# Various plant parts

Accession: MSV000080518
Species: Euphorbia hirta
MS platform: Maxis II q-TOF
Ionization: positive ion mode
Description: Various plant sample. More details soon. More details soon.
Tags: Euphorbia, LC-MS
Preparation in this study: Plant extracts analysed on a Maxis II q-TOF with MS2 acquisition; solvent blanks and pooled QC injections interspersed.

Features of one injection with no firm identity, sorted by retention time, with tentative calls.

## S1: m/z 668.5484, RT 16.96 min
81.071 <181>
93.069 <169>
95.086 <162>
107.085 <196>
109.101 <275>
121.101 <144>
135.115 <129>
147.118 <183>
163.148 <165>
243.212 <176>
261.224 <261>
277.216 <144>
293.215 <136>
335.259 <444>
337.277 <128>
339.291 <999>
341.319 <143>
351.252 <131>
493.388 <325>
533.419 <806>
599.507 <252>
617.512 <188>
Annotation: Best ion formula, uncertain: C39H74NO7+. Confidence 0.73.
Peaks:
  493.388 C30H53O5+
  351.252 C21H35O4+
  341.319 C25H41+
  339.291 C24H37N+•
  335.259 C24H33N+•
  277.216 C18H29O2+
  163.148 C12H19+
  109.101 C8H13+
  107.085 C8H11+
  95.086 C7H11+
  93.069 C7H9+

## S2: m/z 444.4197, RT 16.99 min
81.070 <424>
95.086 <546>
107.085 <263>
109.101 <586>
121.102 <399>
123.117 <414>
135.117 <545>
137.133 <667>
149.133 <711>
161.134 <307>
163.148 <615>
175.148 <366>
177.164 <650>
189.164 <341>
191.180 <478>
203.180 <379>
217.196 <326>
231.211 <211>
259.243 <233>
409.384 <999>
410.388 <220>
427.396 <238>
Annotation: Ion C30H54NO+, likely [M+NH4]+ of C30H50O; structure open. Likely class: Prenol lipids. Confidence 0.87.
Peaks:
  231.211 C17H27+
  191.180 C14H23+
  177.164 C13H21+
  175.148 C13H19+
  163.148 C12H19+
  137.133 C10H17+
  109.101 C8H13+
  107.085 C8H11+
  95.086 C7H11+
  81.070 C6H9+

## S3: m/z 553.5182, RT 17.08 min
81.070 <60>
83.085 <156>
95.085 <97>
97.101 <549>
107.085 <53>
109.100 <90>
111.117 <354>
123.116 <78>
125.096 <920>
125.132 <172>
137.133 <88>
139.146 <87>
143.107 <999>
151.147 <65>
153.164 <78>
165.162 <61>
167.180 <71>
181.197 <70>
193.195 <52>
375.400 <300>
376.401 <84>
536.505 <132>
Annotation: Best ion formula, uncertain: C35H69O4+. Confidence 0.59.
Peaks:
  193.195 C14H25+
  165.162 C12H21+
  153.164 C11H21+
  143.107 C8H15O2+
  137.133 C10H17+
  125.132 C9H17+
  125.096 C8H13O+
  111.117 C8H15+
  109.100 C8H13+
  107.085 C8H11+
  97.101 C7H13+
  95.085 C7H11+
  83.085 C6H11+
  81.070 C6H9+

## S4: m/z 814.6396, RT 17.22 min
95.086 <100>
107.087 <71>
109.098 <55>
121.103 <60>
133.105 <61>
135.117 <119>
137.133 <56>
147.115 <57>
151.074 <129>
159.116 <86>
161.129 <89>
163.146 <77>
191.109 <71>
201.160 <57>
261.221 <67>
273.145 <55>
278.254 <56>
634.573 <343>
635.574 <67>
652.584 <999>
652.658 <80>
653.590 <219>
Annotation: Precursor loses C6H10O5 to 652.584, C6H12O6 to 634.573.

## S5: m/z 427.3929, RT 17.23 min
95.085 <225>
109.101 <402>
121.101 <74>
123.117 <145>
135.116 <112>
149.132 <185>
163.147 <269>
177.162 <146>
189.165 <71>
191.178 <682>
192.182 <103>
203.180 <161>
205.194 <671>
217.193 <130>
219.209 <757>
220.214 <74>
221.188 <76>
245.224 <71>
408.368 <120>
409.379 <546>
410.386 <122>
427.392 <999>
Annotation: Best ion formula, uncertain: C30H51O+. This scan alone may not settle the call. Confidence 0.83.
Peaks:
  427.392 precursor
  219.209 C16H27+
  205.194 C15H25+
  203.180 C15H23+
  109.101 C8H13+
  95.085 C7H11+

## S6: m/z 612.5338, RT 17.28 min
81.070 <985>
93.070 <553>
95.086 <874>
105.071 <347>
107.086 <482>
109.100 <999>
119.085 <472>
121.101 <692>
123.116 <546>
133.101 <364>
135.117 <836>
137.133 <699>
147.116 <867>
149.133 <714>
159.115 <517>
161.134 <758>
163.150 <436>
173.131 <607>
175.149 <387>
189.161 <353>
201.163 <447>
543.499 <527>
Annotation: Best ion formula, uncertain: C40H70NO3+. Confidence 0.81.
Peaks:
  543.499 C36H65NO2+•
  201.163 C15H21+
  173.131 C13H17+
  147.116 C11H15+
  119.085 C9H11+
  109.100 C8H13+
  107.086 C8H11+
  95.086 C7H11+
  93.070 C7H9+
  81.070 C6H9+

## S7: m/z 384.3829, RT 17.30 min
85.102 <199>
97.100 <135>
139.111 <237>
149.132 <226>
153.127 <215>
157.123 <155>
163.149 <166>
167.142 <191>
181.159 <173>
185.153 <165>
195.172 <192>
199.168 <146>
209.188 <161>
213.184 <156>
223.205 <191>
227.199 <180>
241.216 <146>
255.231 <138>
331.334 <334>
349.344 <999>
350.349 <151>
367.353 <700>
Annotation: Ion C24H50NO2+, likely [M+NH4]+ of C24H46O2; structure open.

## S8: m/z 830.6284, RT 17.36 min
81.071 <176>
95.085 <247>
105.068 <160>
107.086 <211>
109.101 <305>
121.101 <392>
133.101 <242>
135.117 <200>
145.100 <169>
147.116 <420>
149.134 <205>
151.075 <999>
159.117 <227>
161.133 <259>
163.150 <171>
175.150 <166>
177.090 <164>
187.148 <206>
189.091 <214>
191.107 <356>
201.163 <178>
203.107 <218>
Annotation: Best ion formula, uncertain: C53H84NO6+. Confidence 0.59.
Peaks:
  201.163 C15H21+
  191.107 C12H15O2+
  189.091 C12H13O2+
  187.148 C14H19+
  177.090 C11H13O2+
  159.117 C12H15+
  151.075 C9H11O2+
  147.116 C11H15+
  109.101 C8H13+
  107.086 C8H11+
  95.085 C7H11+

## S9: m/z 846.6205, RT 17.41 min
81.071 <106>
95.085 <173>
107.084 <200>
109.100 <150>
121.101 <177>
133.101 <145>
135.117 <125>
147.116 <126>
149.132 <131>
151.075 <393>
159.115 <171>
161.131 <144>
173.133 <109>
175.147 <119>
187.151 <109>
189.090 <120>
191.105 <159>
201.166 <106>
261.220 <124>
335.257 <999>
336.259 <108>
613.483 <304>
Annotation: Low-mass fragments fit 173.133 C13H17+, 147.116 C11H15+, 95.085 C7H11+.

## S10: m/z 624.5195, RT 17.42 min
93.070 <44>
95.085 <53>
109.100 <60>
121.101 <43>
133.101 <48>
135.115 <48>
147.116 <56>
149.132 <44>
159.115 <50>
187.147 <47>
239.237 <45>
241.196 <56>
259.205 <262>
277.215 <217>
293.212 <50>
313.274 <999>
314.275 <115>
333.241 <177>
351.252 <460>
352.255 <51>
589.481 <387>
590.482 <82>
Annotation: Ion C37H70NO6+, likely [M+NH4]+ of C37H66O6; structure open. Confidence 0.95.
Peaks:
  589.481 C37H65O5+ (loss of H2O + NH3)
  351.252 C21H35O4+
  333.241 C21H33O3+
  313.274 C19H37O3+
  277.215 C18H29O2+
  259.205 C18H27O+
  239.237 C16H31O+
  187.147 C14H19+
  159.115 C12H15+
  147.116 C11H15+
  95.085 C7H11+
  93.070 C7H9+

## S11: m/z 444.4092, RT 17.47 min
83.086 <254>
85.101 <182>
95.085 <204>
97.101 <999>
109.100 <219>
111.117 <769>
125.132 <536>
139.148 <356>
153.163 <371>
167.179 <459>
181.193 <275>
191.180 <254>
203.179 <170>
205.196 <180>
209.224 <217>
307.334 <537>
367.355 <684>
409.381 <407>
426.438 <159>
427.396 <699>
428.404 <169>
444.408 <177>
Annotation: Low-mass fragments fit 167.179 C12H23+, 139.148 C10H19+, 125.132 C9H17+, 111.117 C8H15+, 109.100 C8H13+, 97.101 C7H13+, 95.085 C7H11+, 85.101 C6H13+, 83.086 C6H11+.

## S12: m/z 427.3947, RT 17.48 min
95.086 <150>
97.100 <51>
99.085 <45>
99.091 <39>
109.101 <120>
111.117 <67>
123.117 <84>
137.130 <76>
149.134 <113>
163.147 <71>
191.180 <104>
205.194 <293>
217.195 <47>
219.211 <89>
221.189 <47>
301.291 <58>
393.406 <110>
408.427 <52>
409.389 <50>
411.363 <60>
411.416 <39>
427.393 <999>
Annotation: Ion C30H51O+, likely [M+H]+ of C30H50O; structure open. This scan alone may not settle the call. Confidence 0.80.
Peaks:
  427.393 precursor
  221.189 C15H25O+
  219.211 C16H27+
  217.195 C16H25+
  205.194 C15H25+
  191.180 C14H23+
  163.147 C12H19+
  111.117 C8H15+
  109.101 C8H13+
  97.100 C7H13+
  95.086 C7H11+

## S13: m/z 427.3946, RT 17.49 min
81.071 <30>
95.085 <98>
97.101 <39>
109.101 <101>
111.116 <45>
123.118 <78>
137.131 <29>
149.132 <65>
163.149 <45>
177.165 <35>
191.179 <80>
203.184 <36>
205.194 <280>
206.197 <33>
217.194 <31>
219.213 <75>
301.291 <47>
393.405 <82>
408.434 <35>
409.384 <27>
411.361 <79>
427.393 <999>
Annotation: Ion C30H51O+, likely [M+H]+ of C30H50O; structure open. Confidence 0.89.
Peaks:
  427.393 precursor
  411.361 C29H47O+ (loss of CH4)
  217.194 C16H25+
  205.194 C15H25+
  191.179 C14H23+
  111.116 C8H15+
  109.101 C8H13+
  97.101 C7H13+
  95.085 C7H11+

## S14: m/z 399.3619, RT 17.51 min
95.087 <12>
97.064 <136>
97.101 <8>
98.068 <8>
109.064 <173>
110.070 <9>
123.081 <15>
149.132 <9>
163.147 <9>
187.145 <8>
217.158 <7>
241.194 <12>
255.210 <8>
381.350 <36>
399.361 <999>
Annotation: [M+H]+ of C28H46O; best candidate, uncertain: campest-4-en-3-one, CC(C)C(C)CCC(C)C1CCC2C3CCC4=CC(=O)CCC4(C)C3CCC12C. Confidence 0.58.
Structure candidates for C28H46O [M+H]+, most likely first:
  campest-4-en-3-one, CC(C)C(C)CCC(C)C1CCC2C3CCC4=CC(=O)CCC4(C)C3CCC12C 58%
  CCC(C)CCCC(C)C1CCC2C3CCC4=CC(=O)CCC4(C)C3CCC12C 3%
  not listed 39%
Peaks:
  399.361 precursor
  381.350 C28H45+ (loss of H2O)
  255.210 C19H27+
  241.194 C18H25+
  217.158 C15H21O+
  123.081 C8H11O+
  109.064 C7H9O+
  97.101 C7H13+
  97.064 C6H9O+

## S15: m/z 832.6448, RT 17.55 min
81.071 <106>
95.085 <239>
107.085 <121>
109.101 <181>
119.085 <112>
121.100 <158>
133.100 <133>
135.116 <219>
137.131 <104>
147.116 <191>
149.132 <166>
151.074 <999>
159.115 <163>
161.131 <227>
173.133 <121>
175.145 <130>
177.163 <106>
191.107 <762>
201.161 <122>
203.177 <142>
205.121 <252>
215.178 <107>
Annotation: Best ion formula, uncertain: C53H86NO6+. Confidence 0.61.
Peaks:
  215.178 C16H23+
  205.121 C13H17O2+
  191.107 C12H15O2+
  177.163 C13H21+
  173.133 C13H17+
  151.074 C9H11O2+
  147.116 C11H15+
  137.131 C10H17+
  119.085 C9H11+
  109.101 C8H13+
  107.085 C8H11+
  95.085 C7H11+

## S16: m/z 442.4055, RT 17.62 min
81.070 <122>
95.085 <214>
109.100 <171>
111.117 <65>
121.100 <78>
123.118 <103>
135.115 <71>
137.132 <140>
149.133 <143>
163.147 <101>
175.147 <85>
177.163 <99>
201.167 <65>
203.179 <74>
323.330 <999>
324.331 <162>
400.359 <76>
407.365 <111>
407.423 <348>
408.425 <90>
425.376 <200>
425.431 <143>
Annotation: Ion C30H52NO+, likely [M+NH4]+ of C30H48O; structure open. This scan alone may not settle the call. Confidence 0.83.
Peaks:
  425.376 C30H49O+ (loss of NH3)
  407.365 C30H47+ (loss of H2O + NH3)
  323.330 C22H43O+
  203.179 C15H23+
  177.163 C13H21+
  175.147 C13H19+
  163.147 C12H19+
  137.132 C10H17+
  111.117 C8H15+
  95.085 C7H11+
  81.070 C6H9+

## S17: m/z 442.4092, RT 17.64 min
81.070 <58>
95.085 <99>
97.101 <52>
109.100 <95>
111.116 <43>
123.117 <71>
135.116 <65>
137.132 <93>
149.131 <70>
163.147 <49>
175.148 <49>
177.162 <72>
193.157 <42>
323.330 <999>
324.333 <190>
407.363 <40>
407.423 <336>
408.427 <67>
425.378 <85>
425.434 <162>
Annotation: Low-mass fragments fit 137.132 C10H17+, 109.100 C8H13+, 97.101 C7H13+, 95.085 C7H11+, 81.070 C6H9+.

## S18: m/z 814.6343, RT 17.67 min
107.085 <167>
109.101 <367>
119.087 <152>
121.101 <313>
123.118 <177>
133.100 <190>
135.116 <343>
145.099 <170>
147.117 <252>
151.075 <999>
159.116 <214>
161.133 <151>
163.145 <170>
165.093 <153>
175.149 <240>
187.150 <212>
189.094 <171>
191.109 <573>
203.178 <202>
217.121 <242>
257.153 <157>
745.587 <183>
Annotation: Low-mass fragments fit 151.075 C9H11O2+, 147.117 C11H15+, 109.101 C8H13+.

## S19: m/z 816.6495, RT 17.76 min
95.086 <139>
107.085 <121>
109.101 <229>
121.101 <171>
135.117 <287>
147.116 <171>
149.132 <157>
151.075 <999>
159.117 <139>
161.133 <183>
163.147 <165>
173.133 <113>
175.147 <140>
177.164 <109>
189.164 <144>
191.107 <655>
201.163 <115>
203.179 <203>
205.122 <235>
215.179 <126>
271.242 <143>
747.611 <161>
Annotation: Low-mass fragments fit 163.147 C12H19+, 159.117 C12H15+, 151.075 C9H11O2+, 147.116 C11H15+, 109.101 C8H13+, 107.085 C8H11+, 95.086 C7H11+.

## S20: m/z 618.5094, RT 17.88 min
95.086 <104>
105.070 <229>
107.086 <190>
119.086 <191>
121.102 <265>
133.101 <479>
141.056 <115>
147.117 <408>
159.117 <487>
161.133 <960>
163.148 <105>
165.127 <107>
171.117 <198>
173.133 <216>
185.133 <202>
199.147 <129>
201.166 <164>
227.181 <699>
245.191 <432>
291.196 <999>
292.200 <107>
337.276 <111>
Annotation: Best ion formula, uncertain: C38H68NO5+. Confidence 0.83.
Peaks:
  337.276 C24H35N+•
  291.196 C21H25N+•
  199.147 C15H19+
  185.133 C14H17+
  171.117 C13H15+
  165.127 C11H17O+
  163.148 C12H19+
  159.117 C12H15+
  147.117 C11H15+
  119.086 C9H11+
  107.086 C8H11+
  105.070 C8H9+
  95.086 C7H11+

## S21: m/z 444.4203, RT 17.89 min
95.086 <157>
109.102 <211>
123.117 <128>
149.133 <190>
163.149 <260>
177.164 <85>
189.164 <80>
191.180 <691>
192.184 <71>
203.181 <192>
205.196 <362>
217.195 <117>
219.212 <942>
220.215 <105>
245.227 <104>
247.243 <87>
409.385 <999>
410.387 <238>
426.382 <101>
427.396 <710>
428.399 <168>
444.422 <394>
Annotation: Best ion formula, uncertain: C30H54NO+. This scan alone may not settle the call.

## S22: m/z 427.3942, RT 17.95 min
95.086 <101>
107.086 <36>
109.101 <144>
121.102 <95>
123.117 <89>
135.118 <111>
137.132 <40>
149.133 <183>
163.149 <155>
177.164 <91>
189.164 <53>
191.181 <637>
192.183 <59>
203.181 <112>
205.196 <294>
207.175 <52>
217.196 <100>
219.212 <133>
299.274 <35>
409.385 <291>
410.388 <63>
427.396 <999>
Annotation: Low-mass fragments fit 137.132 C10H17+, 109.101 C8H13+, 107.086 C8H11+, 95.086 C7H11+.
